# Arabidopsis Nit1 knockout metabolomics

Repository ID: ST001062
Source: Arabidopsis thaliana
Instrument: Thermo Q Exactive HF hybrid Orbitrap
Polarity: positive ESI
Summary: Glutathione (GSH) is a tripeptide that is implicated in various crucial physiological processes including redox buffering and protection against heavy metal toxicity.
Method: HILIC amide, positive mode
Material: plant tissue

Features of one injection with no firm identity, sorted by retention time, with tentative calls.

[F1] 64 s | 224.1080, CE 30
strong (>30%): 224.1081 [C10H19NNaOS+ (precursor)]
medium (5-30%): 160.1098 [C9H15NNa+ (CH4OS lost)]
weak (<5%): 56.0247 56.0281 209.0844
Annotation?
[M+Na]+ of C10H19NOS; best candidate, uncertain: 9-methanesulfinylnonanenitrile, C[S+]([O-])CCCCCCCCC#N. Confidence 0.61.
Candidates for C10H19NOS [M+Na]+, with the chance of each: 9-methanesulfinylnonanenitrile, C[S+]([O-])CCCCCCCCC#N (61%) | something else (39%)

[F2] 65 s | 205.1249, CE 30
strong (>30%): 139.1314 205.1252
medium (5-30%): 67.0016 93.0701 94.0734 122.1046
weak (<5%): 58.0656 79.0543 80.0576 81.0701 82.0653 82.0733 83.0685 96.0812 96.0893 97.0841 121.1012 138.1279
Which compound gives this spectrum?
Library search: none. No formula scored well.

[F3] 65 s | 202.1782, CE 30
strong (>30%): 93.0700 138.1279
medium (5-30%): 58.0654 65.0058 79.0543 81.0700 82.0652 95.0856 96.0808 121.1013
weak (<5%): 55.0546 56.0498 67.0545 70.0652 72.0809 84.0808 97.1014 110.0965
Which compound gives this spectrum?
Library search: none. No formula scored well. The spectrum may be mixed.

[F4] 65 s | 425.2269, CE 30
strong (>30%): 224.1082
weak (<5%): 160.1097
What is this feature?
[2M+Na]+ of C10H19NOS; best candidate, uncertain: 9-methanesulfinylnonanenitrile, C[S+]([O-])CCCCCCCCC#N. This ion alone may not settle the call. Confidence 0.60.

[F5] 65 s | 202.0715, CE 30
strong (>30%): 93.0700 [C7H9+] 138.1279 [C9H16N+ (S2 lost)]
medium (5-30%): 58.0654 [C3H8N+] 65.0058 67.0544 [C5H7+] 79.0543 [C6H7+] 81.0699 [C6H9+] 82.0652 [C5H8N+] 95.0856 [C7H11+] 96.0809 [C6H10N+] 121.1013 [C9H13+ (H3NS2 lost)]
weak (<5%): 55.0547 56.0497 70.0653 72.0809 [C4H10N+] 84.0808 97.1013 110.0967
Which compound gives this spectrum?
Best ion formula, uncertain: C9H16NS2+. This ion alone may not settle the call. Confidence 0.59. The spectrum may be mixed.

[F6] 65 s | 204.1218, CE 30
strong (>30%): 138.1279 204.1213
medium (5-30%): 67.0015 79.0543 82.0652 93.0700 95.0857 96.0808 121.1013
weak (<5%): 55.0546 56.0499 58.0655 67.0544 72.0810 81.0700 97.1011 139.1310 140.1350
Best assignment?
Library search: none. No formula scored well. By mass alone: 138.1279 C9H16N+, 96.0808 C6H10N+, 95.0857 C7H11+, 82.0652 C5H8N+, 81.0700 C6H9+, 58.0655 C3H8N+.

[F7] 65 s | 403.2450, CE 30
strong (>30%): 202.1261 [C10H20NOS+]
weak (<5%): 86.9827 138.1277 [C9H16N+ (piece *CCCCCCCCC#N)] 202.1466 398.3415
Best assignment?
Likely 9-methanesulfinylnonanenitrile, C[S+]([O-])CCCCCCCCC#N (C10H19NOS, [2M+H]+). Class: Sulfoxides. This ion alone may not settle the call. Confidence 0.82.

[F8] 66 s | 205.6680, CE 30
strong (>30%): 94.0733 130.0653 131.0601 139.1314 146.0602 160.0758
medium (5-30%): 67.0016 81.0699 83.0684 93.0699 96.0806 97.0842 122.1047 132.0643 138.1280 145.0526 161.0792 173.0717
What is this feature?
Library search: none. No formula scored well.

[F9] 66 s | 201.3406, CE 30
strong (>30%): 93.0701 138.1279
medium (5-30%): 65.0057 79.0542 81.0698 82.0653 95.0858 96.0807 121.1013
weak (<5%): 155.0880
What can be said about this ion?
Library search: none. No formula scored well.

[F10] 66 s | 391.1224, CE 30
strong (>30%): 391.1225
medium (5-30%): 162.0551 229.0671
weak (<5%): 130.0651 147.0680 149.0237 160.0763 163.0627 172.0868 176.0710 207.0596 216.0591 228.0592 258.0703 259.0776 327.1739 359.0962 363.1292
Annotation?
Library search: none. No formula scored well. Neutral losses: CH4O to 359.0962. By mass alone: 172.0868 C10H10N3+, 130.0651 C9H8N+. Possible markers: 130.0651 (indole methylene).

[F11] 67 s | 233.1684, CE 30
strong (>30%): 188.1106 [C9H18NOS+ (C2H7N lost)]
medium (5-30%): 124.1123 [C8H14N+]
weak (<5%): 65.0058 79.0545 107.0857 188.0706
Identity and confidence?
Best ion formula, uncertain: C11H25N2OS+. Confidence 0.59.

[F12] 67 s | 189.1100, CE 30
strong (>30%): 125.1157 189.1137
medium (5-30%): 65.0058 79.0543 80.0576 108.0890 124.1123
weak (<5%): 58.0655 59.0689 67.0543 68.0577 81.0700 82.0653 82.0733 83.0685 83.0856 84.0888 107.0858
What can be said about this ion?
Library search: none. No formula scored well. By mass alone: 124.1123 C8H14N+, 82.0653 C5H8N+, 58.0655 C3H8N+. The spectrum may be mixed.

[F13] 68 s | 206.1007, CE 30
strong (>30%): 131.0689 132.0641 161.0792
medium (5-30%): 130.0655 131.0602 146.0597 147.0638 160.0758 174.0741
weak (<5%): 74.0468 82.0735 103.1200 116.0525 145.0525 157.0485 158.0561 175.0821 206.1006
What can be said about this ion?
The ion is C11H13N2O2+. What was isolated is the M+1 isotope of that ion.

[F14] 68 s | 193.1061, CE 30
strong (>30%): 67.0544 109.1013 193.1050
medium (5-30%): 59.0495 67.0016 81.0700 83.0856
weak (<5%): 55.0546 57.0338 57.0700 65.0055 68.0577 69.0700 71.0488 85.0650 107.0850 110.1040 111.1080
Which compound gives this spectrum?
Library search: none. No formula scored well. By mass alone: 109.1013 C8H13+, 83.0856 C6H11+, 81.0700 C6H9+, 67.0544 C5H7+, 59.0495 C3H7O+, 57.0338 C3H5O+, 55.0546 C4H7+.

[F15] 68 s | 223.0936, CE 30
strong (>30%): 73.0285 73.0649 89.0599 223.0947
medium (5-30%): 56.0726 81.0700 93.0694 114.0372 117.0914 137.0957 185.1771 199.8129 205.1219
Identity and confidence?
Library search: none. No formula scored well. By mass alone: 117.0914 C6H13O2+, 89.0599 C4H9O2+, 81.0700 C6H9+, 73.0649 C4H9O+, 73.0285 C3H5O2+. Possible markers: 89.0599 (polyethylene glycol unit).

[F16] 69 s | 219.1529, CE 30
strong (>30%): 141.0005 174.0950 [C8H16NOS+ (C2H7N lost)]
medium (5-30%): 53.0388 [C4H5+] 95.0493 [C6H7O+] 105.0446 110.0970 [C7H12N+]
weak (<5%): 65.0058 81.0702 93.0697 110.1038 118.0947 147.0802 159.1162 160.0756 164.0974 191.1081 202.0500 202.0766
Identity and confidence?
[M+NH4]+ of C10H19NOS; best candidate, uncertain: 9-methanesulfinylnonanenitrile, C[S+]([O-])CCCCCCCCC#N. This ion alone may not settle the call. Confidence 0.56.

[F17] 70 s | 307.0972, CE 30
strong (>30%): 243.0986 [C11H19N2S2+ (CH4OS lost)] 307.0968 [C12H23N2OS3+ (precursor)]
medium (5-30%): 195.0952 [C10H15N2S+] 241.0831 [C11H17N2S2+ (CH6OS lost)] 289.0863 [C12H21N2S3+ (H2O lost)]
weak (<5%): 61.0110 82.0652 87.0264 [C4H7S+] 114.0373 116.0529 128.0529 145.0142 [C6H9S2+] 167.0638 [C8H11N2S+] 193.0797 243.1203
What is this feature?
Best ion formula, uncertain: C12H23N2OS3+. Confidence 0.57.

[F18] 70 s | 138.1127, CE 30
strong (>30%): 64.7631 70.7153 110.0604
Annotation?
The ion is C5H16NO3+. This ion alone may not settle the call.

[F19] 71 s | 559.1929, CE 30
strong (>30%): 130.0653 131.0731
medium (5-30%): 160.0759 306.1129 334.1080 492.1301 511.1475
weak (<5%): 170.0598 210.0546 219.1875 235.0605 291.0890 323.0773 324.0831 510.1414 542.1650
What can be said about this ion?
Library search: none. Formula candidates: C27H31N2O11+ (95% of fragment height). If C27H31N2O11+: fragments: 492.1301 C26H22NO9+, 334.1080 C20H16NO4+, 306.1129 C19H16NO3+, 170.0598 C11H8NO+, 160.0759 C10H10NO+, 130.0653 C9H8N+.

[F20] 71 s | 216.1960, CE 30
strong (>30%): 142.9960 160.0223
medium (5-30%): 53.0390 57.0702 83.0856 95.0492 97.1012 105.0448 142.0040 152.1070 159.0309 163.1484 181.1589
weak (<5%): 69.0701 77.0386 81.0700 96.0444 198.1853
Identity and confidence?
Best ion formula, uncertain: C12H26NO2+. Some main peaks are unassigned, so the spectrum may be mixed. The spectrum may be mixed.

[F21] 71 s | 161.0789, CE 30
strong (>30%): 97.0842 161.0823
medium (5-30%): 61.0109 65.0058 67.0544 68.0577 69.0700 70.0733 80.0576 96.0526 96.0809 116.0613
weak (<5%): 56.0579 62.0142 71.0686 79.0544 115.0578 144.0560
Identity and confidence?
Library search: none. No formula scored well. By mass alone: 96.0809 C6H10N+. The spectrum may be mixed.

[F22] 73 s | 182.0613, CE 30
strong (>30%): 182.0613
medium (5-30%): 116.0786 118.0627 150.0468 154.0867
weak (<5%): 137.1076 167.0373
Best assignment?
Best ion formula, uncertain: C7H13NNaOS+. This scan alone may not settle the call.

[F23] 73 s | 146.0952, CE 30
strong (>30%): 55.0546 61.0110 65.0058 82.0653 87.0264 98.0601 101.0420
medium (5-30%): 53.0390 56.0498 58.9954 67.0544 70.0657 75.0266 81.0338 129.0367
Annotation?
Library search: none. No formula scored well. By mass alone: 82.0653 C5H8N+, 67.0544 C5H7+, 56.0498 C3H6N+, 55.0546 C4H7+, 53.0390 C4H5+. The spectrum may be mixed.

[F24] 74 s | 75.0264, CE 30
strong (>30%): 75.0264 [C3H7S+ (precursor)]
medium (5-30%): 58.9953 [C2H3S+ (CH4 lost)] 60.0031
weak (<5%): 53.0026 53.9979 57.9876 59.9667
Best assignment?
The ion is C3H7S+. Possibly formed in the source. Confidence 0.98.

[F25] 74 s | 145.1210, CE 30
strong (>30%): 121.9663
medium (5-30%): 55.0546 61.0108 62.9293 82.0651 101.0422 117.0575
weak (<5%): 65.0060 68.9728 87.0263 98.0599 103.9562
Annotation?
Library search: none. No formula scored well. By mass alone: 55.0546 C4H7+.
